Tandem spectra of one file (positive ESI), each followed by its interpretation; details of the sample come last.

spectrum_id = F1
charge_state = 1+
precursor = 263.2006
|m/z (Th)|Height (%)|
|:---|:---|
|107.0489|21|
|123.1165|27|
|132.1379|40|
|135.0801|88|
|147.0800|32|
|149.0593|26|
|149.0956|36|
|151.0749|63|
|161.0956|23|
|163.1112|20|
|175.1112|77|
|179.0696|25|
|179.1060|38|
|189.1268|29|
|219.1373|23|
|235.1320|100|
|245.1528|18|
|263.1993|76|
Ion formula probably C17H27O2+. Retention 12.1 min.
Annotated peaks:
- 263.1993 C17H27O2+ (precursor)
- 219.1373 C14H19O2+ (C3H8 lost)
- 189.1268 C13H17O+ (C4H10O lost)
- 179.1060 C11H15O2+ (C6H12 lost)
- 175.1112 C12H15O+ (C5H12O lost)
- 163.1112 C11H15O+
- 161.0956 C11H13O+
- 151.0749 C9H11O2+
- 149.0956 C10H13O+
- 149.0593 C9H9O2+
- 147.0800 C10H11O+
- 135.0801 C9H11O+
- 123.1165 C9H15+
- 107.0489 C7H7O+

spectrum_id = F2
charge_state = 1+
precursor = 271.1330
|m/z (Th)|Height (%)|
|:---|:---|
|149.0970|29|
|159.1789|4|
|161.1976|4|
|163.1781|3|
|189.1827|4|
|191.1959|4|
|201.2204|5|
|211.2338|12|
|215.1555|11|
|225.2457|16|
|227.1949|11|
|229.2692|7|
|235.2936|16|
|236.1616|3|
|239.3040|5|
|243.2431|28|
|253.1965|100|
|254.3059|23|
The ion is C17H19O3+. A better scan would help confirm this. Retention 12.1 min.

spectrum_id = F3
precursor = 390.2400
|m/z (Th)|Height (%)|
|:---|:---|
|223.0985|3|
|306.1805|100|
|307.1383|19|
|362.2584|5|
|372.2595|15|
Ion formula probably C21H32N3O4+. A better scan would help confirm this. Retention 12.0 min.
Annotated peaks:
- 306.1805 C16H24N3O3+ (C5H8O lost)

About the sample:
Organism or sample type: Homo sapiens
MS platform: LTQ Orbitrap Velos
This injection: material: primary lung fibroblasts; time: 12 h; method: lipidomics LC-MS/MS, HSST3 column, positive mode; treatment: mock infection (control)
Study: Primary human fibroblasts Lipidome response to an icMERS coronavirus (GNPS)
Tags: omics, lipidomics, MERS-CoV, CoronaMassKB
